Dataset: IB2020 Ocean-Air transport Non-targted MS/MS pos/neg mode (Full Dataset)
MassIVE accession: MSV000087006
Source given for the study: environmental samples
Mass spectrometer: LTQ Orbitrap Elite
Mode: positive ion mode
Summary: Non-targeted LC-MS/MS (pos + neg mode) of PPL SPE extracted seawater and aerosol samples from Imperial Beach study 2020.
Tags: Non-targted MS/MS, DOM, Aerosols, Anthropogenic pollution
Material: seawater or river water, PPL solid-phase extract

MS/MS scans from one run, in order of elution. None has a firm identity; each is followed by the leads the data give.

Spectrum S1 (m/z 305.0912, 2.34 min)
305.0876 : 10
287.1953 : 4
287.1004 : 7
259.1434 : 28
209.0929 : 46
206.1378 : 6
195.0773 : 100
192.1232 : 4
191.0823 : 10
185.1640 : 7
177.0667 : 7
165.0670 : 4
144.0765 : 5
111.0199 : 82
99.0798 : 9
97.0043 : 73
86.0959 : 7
Ion formula probably C9H23O7P2+. Likely class: Organic phosphonic acids and derivatives. (p = 0.89).
Peaks:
  305.0876: precursor
  209.0929: C8H18O4P+ (loss of CH5O3P)
  195.0773: C7H16O4P+ (loss of C2H7O3P)
  191.0823: C8H16O3P+ (loss of CH7O4P)
  177.0667: C7H14O3P+ (loss of C2H9O4P)
  165.0670: C6H14O3P+ (loss of C3H9O4P)
  111.0199: C2H8O3P+ (loss of C7H15O4P)
  99.0798: C6H11O+
  97.0043: CH6O3P+

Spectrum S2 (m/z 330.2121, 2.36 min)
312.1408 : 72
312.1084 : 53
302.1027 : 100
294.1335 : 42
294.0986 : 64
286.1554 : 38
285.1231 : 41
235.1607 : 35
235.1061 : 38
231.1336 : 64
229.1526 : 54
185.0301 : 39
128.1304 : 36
Ion formula probably C13H32NO8+. This ion alone may not settle the call.

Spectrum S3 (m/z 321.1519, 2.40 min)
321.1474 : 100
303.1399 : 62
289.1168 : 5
Ion formula probably C17H22NO5+. The selected precursor is its M+1 isotope peak.

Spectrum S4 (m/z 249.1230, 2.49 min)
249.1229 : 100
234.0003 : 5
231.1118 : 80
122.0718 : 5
Ion C13H17N2O3+, likely [M+H]+ of C13H16N2O3; structure open. (p = 0.71).
Candidates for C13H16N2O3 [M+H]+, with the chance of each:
  CC1=C(N2CC2)C(=O)C(CCO)=C(N2CC2)C1=O: 0.07
  Cc1c(CO)c2c(n1C)C(=O)C=C(N(C)C)C2=O: 0.07
  not listed: 0.86
Peaks:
  249.1229: precursor
  231.1118: C13H15N2O2+ (loss of H2O)

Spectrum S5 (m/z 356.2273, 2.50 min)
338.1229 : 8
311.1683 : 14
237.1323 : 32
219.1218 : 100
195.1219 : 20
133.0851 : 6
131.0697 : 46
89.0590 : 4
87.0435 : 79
Ion C15H34NO8+, likely [M+NH4]+ of C15H30O8; structure open. (p = 0.77).
Candidates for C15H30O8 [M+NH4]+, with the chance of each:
  COCCOCCOCCOCCOCCOCCC(=O)OC: 0.16
  not listed: 0.84
Peaks:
  311.1683: C13H27O8+ (loss of C2H7N)
  237.1323: C10H21O6+ (loss of C5H13NO2)
  195.1219: C8H19O5+ (loss of C7H15NO3)
  133.0851: C6H13O3+
  131.0697: C6H11O3+
  89.0590: C4H9O2+
  87.0435: C4H7O2+

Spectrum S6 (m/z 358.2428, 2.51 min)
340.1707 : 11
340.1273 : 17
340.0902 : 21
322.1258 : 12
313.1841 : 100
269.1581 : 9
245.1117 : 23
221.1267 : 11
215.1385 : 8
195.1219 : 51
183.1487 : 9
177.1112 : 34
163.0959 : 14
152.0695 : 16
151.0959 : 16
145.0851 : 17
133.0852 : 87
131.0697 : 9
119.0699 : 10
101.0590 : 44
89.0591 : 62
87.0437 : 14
Ion C15H36NO8+, likely [M+NH4]+ of C15H32O8; structure open. (p = 0.80).
Peaks:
  313.1841: C13H29O8+ (loss of C2H7N)
  269.1581: C11H25O7+ (loss of C4H11NO)
  195.1219: C8H19O5+ (loss of C7H17NO3)
  177.1112: C8H17O4+ (loss of C7H19NO4)
  163.0959: C7H15O4+ (loss of C8H21NO4)
  152.0695: C8H10NO2+
  151.0959: C6H15O4+
  145.0851: C7H13O3+
  133.0852: C6H13O3+
  131.0697: C6H11O3+
  119.0699: C5H11O3+
  101.0590: C5H9O2+
  89.0591: C4H9O2+
  87.0437: C4H7O2+

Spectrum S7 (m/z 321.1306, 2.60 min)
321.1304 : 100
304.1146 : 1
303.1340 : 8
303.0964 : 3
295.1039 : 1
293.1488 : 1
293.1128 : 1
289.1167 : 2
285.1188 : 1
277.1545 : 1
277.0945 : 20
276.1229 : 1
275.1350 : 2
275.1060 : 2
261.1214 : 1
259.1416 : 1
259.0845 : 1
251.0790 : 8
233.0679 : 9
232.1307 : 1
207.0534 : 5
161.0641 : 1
Ion formula C12H26KO7+; adduct and structure open. This ion alone may not settle the call.

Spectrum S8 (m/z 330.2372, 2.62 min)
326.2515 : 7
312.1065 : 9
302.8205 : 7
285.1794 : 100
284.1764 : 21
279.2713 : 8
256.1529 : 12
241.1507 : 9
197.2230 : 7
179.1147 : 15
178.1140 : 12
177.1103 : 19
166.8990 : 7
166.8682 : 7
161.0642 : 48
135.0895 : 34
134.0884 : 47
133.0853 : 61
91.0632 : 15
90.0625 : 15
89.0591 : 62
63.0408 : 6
Precursor loses C2H7N to 285.1794. Low-mass fragments fit 133.0853 C6H13O3+, 89.0591 C4H9O2+. No formula scored well. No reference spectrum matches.

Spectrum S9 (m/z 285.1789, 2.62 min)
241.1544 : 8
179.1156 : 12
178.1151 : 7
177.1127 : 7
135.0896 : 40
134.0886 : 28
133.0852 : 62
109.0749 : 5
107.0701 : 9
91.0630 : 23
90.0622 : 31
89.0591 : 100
Low-mass fragments fit 133.0852 C6H13O3+, 107.0701 C4H11O3+, 89.0591 C4H9O2+. No formula scored well. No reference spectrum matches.

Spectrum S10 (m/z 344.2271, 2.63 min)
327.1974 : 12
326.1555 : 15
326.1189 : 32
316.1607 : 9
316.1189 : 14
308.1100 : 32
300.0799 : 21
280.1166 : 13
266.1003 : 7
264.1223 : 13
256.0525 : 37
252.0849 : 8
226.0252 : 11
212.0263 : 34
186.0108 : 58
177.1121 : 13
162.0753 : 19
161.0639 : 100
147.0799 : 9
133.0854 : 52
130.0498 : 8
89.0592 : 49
Ion formula probably C14H34NO8+. A better scan would help confirm this.

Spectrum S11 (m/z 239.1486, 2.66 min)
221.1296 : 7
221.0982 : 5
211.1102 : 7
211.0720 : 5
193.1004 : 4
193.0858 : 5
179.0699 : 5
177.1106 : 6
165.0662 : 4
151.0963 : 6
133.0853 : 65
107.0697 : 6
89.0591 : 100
[M+H]+ of C10H22O6; a weak lead is pentaethylene glycol, OCCOCCOCCOCCOCCO or something close to it. A better scan would help confirm this. (p = 0.60).
Candidates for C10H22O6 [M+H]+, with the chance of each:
  pentaethylene glycol, OCCOCCOCCOCCOCCO: 0.39
  not listed: 0.61
Peaks:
  177.1106: C8H17O4+ (loss of C2H6O2)
  151.0963: C6H15O4+ (loss of C4H8O2)
  133.0853: C6H13O3+ (loss of C4H10O3)
  107.0697: C4H11O3+ (loss of C6H12O3)
  89.0591: C4H9O2+ (loss of C6H14O4)

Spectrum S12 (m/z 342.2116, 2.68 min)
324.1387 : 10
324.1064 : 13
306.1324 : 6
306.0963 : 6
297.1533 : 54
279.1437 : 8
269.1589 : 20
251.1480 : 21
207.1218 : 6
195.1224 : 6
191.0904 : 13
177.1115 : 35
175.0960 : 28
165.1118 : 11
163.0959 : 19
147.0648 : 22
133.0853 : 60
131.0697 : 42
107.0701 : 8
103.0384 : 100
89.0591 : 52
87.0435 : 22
[M+NH4]+ of C14H28O8; a weak lead is CCOC(=O)COCCOCCOCCOCCOCCO or something close to it. (p = 0.51).
Candidates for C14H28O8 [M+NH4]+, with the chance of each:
  CCOC(=O)COCCOCCOCCOCCOCCO: 0.42
  not listed: 0.58
Peaks:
  297.1533: C12H25O8+ (loss of C2H7N)
  269.1589: C11H25O7+ (loss of C3H7NO)
  251.1480: C11H23O6+ (loss of C3H9NO2)
  207.1218: C9H19O5+ (loss of C5H13NO3)
  195.1224: C8H19O5+ (loss of C6H13NO3)
  177.1115: C8H17O4+ (loss of C6H15NO4)
  175.0960: C8H15O4+ (loss of C6H17NO4)
  165.1118: C7H17O4+ (loss of C7H15NO4)
  163.0959: C7H15O4+ (loss of C7H17NO4)
  147.0648: C6H11O4+ (loss of C8H21NO4)
  133.0853: C6H13O3+
  131.0697: C6H11O3+
  107.0701: C4H11O3+
  103.0384: C4H7O3+
  89.0591: C4H9O2+
  87.0435: C4H7O2+

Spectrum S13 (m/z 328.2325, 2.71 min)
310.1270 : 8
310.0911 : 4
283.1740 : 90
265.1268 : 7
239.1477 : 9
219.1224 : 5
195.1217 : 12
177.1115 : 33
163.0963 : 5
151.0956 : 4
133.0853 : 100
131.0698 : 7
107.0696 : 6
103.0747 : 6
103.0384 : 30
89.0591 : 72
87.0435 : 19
[M+NH4]+ of C14H30O7; best candidate, uncertain: CCOCCOCCOCCOCCOCCOCCO. Likely class: Organooxygen compounds. (p = 0.59).
Candidates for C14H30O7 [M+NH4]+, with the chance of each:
  CCOCCOCCOCCOCCOCCOCCO: 0.59
  not listed: 0.41
Peaks:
  283.1740: C12H27O7+ (loss of C2H7N)
  239.1477: C10H23O6+ (loss of C4H11NO)
  195.1217: C8H19O5+ (loss of C6H15NO2)
  177.1115: C8H17O4+ (loss of C6H17NO3)
  163.0963: C7H15O4+ (loss of C7H19NO3)
  151.0956: C6H15O4+ (loss of C8H19NO3)
  133.0853: C6H13O3+ (loss of C8H21NO4)
  131.0698: C6H11O3+ (loss of C8H23NO4)
  107.0696: C4H11O3+
  103.0747: C5H11O2+
  103.0384: C4H7O3+
  89.0591: C4H9O2+
  87.0435: C4H7O2+

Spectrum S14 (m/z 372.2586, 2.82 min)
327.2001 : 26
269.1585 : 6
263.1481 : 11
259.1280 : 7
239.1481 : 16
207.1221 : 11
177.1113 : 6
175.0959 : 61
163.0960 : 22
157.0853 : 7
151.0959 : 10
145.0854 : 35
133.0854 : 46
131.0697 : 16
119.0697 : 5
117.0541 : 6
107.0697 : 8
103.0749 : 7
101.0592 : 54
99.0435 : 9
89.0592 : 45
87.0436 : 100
Ion formula probably C16H38NO8+. (p = 0.60).
Candidates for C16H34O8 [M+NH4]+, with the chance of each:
  CCOC(COCCOCCOCCOCCOCCO)OCC (in silico): 0.10
  not listed: 0.90
Peaks:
  327.2001: C14H31O8+ (loss of C2H7N)
  269.1585: C11H25O7+ (loss of C5H13NO)
  239.1481: C10H23O6+ (loss of C6H15NO2)
  177.1113: C8H17O4+ (loss of C8H21NO4)
  175.0959: C8H15O4+ (loss of C8H23NO4)
  163.0960: C7H15O4+
  157.0853: C8H13O3+
  151.0959: C6H15O4+
  145.0854: C7H13O3+
  133.0854: C6H13O3+
  131.0697: C6H11O3+
  119.0697: C5H11O3+
  117.0541: C5H9O3+
  107.0697: C4H11O3+
  103.0749: C5H11O2+
  101.0592: C5H9O2+
  99.0435: C5H7O2+
  89.0592: C4H9O2+
  87.0436: C4H7O2+

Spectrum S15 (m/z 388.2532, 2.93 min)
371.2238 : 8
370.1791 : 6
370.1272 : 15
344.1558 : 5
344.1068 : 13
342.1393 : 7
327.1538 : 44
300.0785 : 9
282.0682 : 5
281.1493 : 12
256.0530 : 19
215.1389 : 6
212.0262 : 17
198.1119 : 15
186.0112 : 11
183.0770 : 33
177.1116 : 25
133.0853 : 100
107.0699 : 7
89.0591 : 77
Likely Octaethylene glycol, OCCOCCOCCOCCOCCOCCOCCOCCO (C16H34O9, [M+NH4]+). (p = 0.83).
Candidates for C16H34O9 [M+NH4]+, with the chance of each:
  Octaethylene glycol, OCCOCCOCCOCCOCCOCCOCCOCCO: 0.83
  not listed: 0.17
Peaks:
  198.1119: C10H16NO3+ (loss of C6H22O6)
  177.1116: C8H17O4+ (*CCOCCOCCOCCO)
  133.0853: C6H13O3+ (*CCOCCOCCO)
  107.0699: C4H11O3+ (*OCCOCCO)
  89.0591: C4H9O2+ (*CCOCCO)

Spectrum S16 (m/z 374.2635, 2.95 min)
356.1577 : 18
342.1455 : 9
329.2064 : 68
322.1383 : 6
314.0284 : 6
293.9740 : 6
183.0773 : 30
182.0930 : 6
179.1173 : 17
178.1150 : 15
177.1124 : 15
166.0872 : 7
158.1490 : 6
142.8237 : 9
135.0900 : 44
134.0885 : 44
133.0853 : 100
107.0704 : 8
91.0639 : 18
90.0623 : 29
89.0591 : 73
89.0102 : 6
Low-mass fragments fit 133.0853 C6H13O3+, 89.0591 C4H9O2+. No formula scored well. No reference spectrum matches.

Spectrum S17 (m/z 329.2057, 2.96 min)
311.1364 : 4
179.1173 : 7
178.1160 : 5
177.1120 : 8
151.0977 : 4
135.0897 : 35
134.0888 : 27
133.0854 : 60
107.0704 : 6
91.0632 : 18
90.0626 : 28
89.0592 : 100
Low-mass fragments fit 133.0854 C6H13O3+, 89.0592 C4H9O2+. No formula scored well. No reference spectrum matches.

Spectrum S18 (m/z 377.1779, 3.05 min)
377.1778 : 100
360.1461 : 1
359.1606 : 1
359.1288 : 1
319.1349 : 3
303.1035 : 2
Ion C15H30NaO9+, likely [M+Na]+ of C15H30O9; structure open. This ion alone may not settle the call. (p = 0.72).
Peaks:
  377.1778: precursor
  319.1349: C12H24NaO8+ (loss of C3H6O)
  303.1035: C11H20NaO8+ (loss of C4H10O)

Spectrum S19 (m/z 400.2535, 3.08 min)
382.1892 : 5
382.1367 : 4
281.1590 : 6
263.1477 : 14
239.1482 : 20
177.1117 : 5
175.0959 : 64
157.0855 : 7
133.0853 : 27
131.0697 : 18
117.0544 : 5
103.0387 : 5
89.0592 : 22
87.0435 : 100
Ion C17H38NO9+, likely [M+NH4]+ of C17H34O9; structure open. (p = 0.80).
Peaks:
  281.1590: C12H25O7+ (loss of C5H13NO2)
  239.1482: C10H23O6+ (loss of C7H15NO3)
  177.1117: C8H17O4+
  175.0959: C8H15O4+
  157.0855: C8H13O3+
  133.0853: C6H13O3+
  131.0697: C6H11O3+
  117.0544: C5H9O3+
  103.0387: C4H7O3+
  89.0592: C4H9O2+
  87.0435: C4H7O2+

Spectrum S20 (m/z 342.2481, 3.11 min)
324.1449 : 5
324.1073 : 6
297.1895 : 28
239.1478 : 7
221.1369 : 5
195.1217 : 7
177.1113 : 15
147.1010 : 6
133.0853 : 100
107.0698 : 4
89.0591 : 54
Ion C15H36NO7+, likely [M+NH4]+ of C15H32O7; structure open. (p = 0.78).
Peaks:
  297.1895: C13H29O7+ (loss of C2H7N)
  239.1478: C10H23O6+ (loss of C5H13NO)
  195.1217: C8H19O5+ (loss of C7H17NO2)
  177.1113: C8H17O4+ (loss of C7H19NO3)
  147.1010: C7H15O3+ (loss of C8H21NO4)
  133.0853: C6H13O3+
  107.0698: C4H11O3+
  89.0591: C4H9O2+

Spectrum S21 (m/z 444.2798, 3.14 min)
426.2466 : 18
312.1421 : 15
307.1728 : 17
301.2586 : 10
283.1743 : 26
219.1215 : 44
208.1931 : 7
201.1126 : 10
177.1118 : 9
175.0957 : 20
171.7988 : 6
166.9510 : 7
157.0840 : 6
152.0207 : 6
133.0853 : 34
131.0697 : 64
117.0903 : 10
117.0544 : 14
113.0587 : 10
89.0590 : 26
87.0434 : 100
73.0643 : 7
Ion C19H42NO10+, likely [M+NH4]+ of C19H38O10; structure open. (p = 0.89).
Peaks:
  283.1743: C12H27O7+ (loss of C7H15NO3)
  219.1215: C10H19O5+
  177.1118: C8H17O4+
  175.0957: C8H15O4+
  133.0853: C6H13O3+
  131.0697: C6H11O3+
  117.0903: C6H13O2+
  117.0544: C5H9O3+
  113.0587: C6H9O2+
  89.0590: C4H9O2+
  87.0434: C4H7O2+
  73.0643: C4H9O+

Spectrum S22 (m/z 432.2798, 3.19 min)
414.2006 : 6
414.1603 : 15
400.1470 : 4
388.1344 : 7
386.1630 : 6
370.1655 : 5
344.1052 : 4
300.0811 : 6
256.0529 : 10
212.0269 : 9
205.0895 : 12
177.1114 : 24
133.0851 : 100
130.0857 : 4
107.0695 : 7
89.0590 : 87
Likely Nonaethylene glycol, OCCOCCOCCOCCOCCOCCOCCOCCOCCO (C18H38O10, [M+NH4]+). Likely class: Organooxygen compounds. (p = 0.74).
Candidates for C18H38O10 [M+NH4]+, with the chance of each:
  Nonaethylene glycol, OCCOCCOCCOCCOCCOCCOCCOCCOCCO: 0.74
  not listed: 0.26
Peaks:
  177.1114: C8H17O4+ (*CCOCCOCCOCCO)
  133.0851: C6H13O3+ (*CCOCCOCCO)
  107.0695: C4H11O3+ (*OCCOCCO)
  89.0590: C4H9O2+ (*CCOCCO)
